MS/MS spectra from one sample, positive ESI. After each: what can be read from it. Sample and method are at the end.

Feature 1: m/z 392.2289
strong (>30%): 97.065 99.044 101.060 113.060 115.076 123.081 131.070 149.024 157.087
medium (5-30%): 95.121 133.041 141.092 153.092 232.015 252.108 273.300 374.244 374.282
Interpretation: Ion formula probably C18H34NO8+. (p = 0.64). Elutes at 8.6 min.
Peaks:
- 97.065: C6H9O+
- 99.044: C5H7O2+
- 101.060: C5H9O2+
- 113.060: C6H9O2+
- 115.076: C6H11O2+
- 123.081: C8H11O+
- 131.070: C6H11O3+
- 141.092: C8H13O2+
- 149.024: C8H5O3+
- 153.092: C9H13O2+
- 157.087: C8H13O3+
- 252.108: C9H18NO7+ (loss of C9H16O)

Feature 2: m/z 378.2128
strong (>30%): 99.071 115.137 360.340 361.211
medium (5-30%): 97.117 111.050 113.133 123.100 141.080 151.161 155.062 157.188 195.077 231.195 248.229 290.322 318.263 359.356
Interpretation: Ion formula probably C17H32NO8+. This scan alone may not settle the call. Elutes at 8.6 min.

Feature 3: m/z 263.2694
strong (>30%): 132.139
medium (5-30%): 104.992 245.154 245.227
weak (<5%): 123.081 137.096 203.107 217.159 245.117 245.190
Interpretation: Ion formula probably C14H35N2O2+. (p = 0.74). Elutes at 8.9 min.
Peaks:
- 132.139: C7H18NO+ (loss of C7H17NO)

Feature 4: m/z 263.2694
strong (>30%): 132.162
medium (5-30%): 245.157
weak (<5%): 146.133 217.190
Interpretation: Ion formula probably C14H35N2O2+. This scan alone may not settle the call. Much of the strong signal is not assigned to this ion. Elutes at 8.4 min.

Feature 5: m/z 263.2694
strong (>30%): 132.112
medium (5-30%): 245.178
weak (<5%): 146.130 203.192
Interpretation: Ion formula probably C14H35N2O2+. This scan alone may not settle the call. Much of the strong signal is not assigned to this ion. Elutes at 8.9 min.

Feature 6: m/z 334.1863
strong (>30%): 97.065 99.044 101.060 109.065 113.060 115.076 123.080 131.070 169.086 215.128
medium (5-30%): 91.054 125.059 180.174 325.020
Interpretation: Ion formula probably C15H28NO7+. This spectrum alone may not be enough to confirm it. (p = 0.82). Elutes at 8.8 min.
Peaks:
- 91.054: C7H7+
- 97.065: C6H9O+
- 99.044: C5H7O2+
- 101.060: C5H9O2+
- 109.065: C7H9O+
- 113.060: C6H9O2+
- 115.076: C6H11O2+
- 123.080: C8H11O+
- 125.059: C7H9O2+
- 131.070: C6H11O3+
- 169.086: C9H13O3+ (loss of C6H15NO4)
- 180.174: C12H22N+ (loss of C3H6O7)
- 215.128: C11H19O4+ (loss of C4H9NO3)

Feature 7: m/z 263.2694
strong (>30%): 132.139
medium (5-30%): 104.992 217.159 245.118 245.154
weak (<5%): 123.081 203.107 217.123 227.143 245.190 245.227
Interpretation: Ion formula probably C14H35N2O2+. (p = 0.74). Elutes at 8.4 min.
Peaks:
- 132.139: C7H18NO+ (loss of C7H17NO)

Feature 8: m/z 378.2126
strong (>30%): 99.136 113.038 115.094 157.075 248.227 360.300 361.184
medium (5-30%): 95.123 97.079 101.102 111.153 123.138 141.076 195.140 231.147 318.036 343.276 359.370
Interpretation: Ion formula probably C17H32NO8+. This scan alone may not settle the call. Elutes at 8.8 min.

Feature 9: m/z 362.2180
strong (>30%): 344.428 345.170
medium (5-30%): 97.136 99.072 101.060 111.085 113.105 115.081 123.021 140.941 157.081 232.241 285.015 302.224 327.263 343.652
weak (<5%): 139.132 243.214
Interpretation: Composition C17H32NO7+; not identified further. This scan alone may not settle the call. Elutes at 8.5 min.

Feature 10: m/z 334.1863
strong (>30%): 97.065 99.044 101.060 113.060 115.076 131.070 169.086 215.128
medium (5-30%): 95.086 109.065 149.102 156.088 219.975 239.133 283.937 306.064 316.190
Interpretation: Ion formula probably C15H28NO7+. This spectrum alone may not be enough to confirm it. (p = 0.82). Elutes at 8.6 min.
Peaks:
- 95.086: C7H11+
- 97.065: C6H9O+
- 99.044: C5H7O2+
- 101.060: C5H9O2+
- 109.065: C7H9O+
- 113.060: C6H9O2+
- 115.076: C6H11O2+
- 131.070: C6H11O3+
- 169.086: C9H13O3+ (loss of C6H15NO4)
- 215.128: C11H19O4+ (loss of C4H9NO3)

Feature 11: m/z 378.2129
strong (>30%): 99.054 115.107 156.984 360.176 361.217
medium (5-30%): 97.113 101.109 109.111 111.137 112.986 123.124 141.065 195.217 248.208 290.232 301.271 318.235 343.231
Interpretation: Ion formula probably C17H32NO8+. This scan alone may not settle the call. Elutes at 8.5 min.

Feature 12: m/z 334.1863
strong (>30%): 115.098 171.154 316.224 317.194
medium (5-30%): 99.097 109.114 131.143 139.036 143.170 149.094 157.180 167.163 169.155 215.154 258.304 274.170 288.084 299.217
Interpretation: Small ions: 131.143 C8H19O+, 115.098 C4H11N4+. Elutes at 8.8 min.

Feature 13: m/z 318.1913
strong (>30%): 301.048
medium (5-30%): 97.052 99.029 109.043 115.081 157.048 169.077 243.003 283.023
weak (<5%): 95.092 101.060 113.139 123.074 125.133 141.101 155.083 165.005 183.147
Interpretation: Composition C15H28NO6+; not identified further. This scan alone may not settle the call. Much of the strong signal is not assigned to this ion. Elutes at 8.7 min.

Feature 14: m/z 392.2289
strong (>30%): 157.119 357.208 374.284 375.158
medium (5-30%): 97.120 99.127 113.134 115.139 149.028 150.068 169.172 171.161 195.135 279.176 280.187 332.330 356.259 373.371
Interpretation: Ion formula probably C18H34NO8+. This scan alone may not settle the call. Elutes at 8.6 min.

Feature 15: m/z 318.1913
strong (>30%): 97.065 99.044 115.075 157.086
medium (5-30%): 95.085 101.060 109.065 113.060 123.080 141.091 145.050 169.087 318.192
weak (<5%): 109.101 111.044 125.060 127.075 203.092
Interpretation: C15H28NO6+; most likely C15H24O6 as [M+NH4]+. No structure assigned. (p = 0.87). Elutes at 8.7 min.
Peaks:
- 95.085: C7H11+
- 97.065: C6H9O+
- 99.044: C5H7O2+
- 101.060: C5H9O2+
- 109.065: C7H9O+
- 111.044: C6H7O2+
- 113.060: C6H9O2+
- 115.075: C6H11O2+
- 123.080: C8H11O+ (loss of C7H17NO5)
- 127.075: C7H11O2+ (loss of C8H17NO4)
- 141.091: C8H13O2+ (loss of C7H15NO4)
- 145.050: C6H9O4+ (loss of C9H19NO2)
- 157.086: C8H13O3+ (loss of C7H15NO3)
- 169.087: C9H13O3+ (loss of C6H15NO3)
- 318.192: C15H28NO6+ (precursor)
Chance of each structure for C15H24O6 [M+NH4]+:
- CC=COC1C(C2COC(C)(C)O2)OC2OC(C)(C)OC21 (0.11)
- not listed (0.89)

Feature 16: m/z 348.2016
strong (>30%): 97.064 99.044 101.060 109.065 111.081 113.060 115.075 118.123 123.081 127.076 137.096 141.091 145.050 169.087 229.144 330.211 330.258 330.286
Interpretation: Ranked ion formulas (unconfirmed): C16H30NO7+ 0.52. If C16H30NO7+: peaks explained: 229.144 C12H21O4+, 169.087 C9H13O3+, 145.050 C6H9O4+, 141.091 C8H13O2+, 137.096 C9H13O+, 127.076 C7H11O2+, 123.081 C8H11O+, 115.075 C6H11O2+, 113.060 C6H9O2+, 111.081 C7H11O+, 109.065 C7H9O+, 101.060 C5H9O2+, 99.044 C5H7O2+, 97.064 C6H9O+. Elutes at 8.8 min.

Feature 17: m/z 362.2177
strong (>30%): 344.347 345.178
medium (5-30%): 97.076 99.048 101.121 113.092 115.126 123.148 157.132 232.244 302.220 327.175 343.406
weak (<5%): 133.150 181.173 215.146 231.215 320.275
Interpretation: Composition C17H32NO7+; not identified further. This scan alone may not settle the call. Elutes at 8.4 min.

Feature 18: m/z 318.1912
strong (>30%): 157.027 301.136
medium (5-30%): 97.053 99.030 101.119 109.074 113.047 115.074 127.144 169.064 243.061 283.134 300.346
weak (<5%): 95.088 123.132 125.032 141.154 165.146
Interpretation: Composition C15H28NO6+; not identified further. This scan alone may not settle the call. Elutes at 8.4 min.

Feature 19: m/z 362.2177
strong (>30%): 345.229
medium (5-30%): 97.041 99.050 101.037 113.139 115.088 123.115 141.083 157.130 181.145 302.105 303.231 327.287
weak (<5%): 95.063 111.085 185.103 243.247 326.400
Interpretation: Composition C17H32NO7+; not identified further. This scan alone may not settle the call. Elutes at 8.7 min.

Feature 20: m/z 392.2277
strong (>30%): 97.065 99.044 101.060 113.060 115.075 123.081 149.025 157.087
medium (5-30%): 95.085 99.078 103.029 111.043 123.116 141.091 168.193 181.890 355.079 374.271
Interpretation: Ion formula probably C18H34NO8+. (p = 0.64). Elutes at 8.3 min.
Peaks:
- 95.085: C7H11+
- 97.065: C6H9O+
- 99.044: C5H7O2+
- 101.060: C5H9O2+
- 111.043: C6H7O2+
- 113.060: C6H9O2+
- 115.075: C6H11O2+
- 123.081: C8H11O+
- 141.091: C8H13O2+
- 157.087: C8H13O3+

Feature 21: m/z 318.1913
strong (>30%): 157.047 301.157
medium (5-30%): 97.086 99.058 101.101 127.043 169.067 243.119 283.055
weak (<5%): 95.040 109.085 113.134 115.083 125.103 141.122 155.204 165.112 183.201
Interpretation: Composition C15H28NO6+; not identified further. This scan alone may not settle the call. Much of the strong signal is not assigned to this ion. Elutes at 8.9 min.

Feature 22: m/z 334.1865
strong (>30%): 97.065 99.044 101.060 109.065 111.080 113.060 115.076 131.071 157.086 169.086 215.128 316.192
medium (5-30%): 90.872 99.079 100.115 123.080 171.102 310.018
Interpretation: Ion formula probably C15H28NO7+. This spectrum alone may not be enough to confirm it. (p = 0.82). Elutes at 8.5 min.
Peaks:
- 97.065: C6H9O+
- 99.044: C5H7O2+
- 101.060: C5H9O2+
- 109.065: C7H9O+
- 111.080: C7H11O+
- 113.060: C6H9O2+
- 115.076: C6H11O2+
- 123.080: C8H11O+
- 131.071: C6H11O3+
- 157.086: C8H13O3+ (loss of C7H15NO4)
- 169.086: C9H13O3+ (loss of C6H15NO4)
- 171.102: C9H15O3+ (loss of C6H13NO4)
- 215.128: C11H19O4+ (loss of C4H9NO3)

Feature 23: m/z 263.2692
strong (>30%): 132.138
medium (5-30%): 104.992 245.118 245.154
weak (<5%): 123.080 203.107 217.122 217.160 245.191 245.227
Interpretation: Ion formula probably C14H35N2O2+. (p = 0.74). Elutes at 8.6 min.
Peaks:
- 132.138: C7H18NO+ (loss of C7H17NO)

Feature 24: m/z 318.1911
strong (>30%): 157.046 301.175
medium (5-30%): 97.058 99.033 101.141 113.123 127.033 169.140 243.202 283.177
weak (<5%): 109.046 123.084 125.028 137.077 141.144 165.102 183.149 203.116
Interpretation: Composition C15H28NO6+; not identified further. This scan alone may not settle the call. Much of the strong signal is not assigned to this ion. Elutes at 8.6 min.

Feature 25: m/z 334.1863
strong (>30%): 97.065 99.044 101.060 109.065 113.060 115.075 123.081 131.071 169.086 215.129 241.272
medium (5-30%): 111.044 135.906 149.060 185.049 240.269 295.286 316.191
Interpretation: Ion formula probably C15H28NO7+. This spectrum alone may not be enough to confirm it. (p = 0.82). Elutes at 8.3 min.
Peaks:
- 97.065: C6H9O+
- 99.044: C5H7O2+
- 101.060: C5H9O2+
- 109.065: C7H9O+
- 111.044: C6H7O2+
- 113.060: C6H9O2+
- 115.075: C6H11O2+
- 123.081: C8H11O+
- 131.071: C6H11O3+
- 149.060: C9H9O2+ (loss of C6H19NO5)
- 169.086: C9H13O3+ (loss of C6H15NO4)
- 215.129: C11H19O4+ (loss of C4H9NO3)

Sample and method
MS platform: LTQ Velos ETD
Run type: blank
Method: LC-MS/MS lipidomics positive mode
Dataset: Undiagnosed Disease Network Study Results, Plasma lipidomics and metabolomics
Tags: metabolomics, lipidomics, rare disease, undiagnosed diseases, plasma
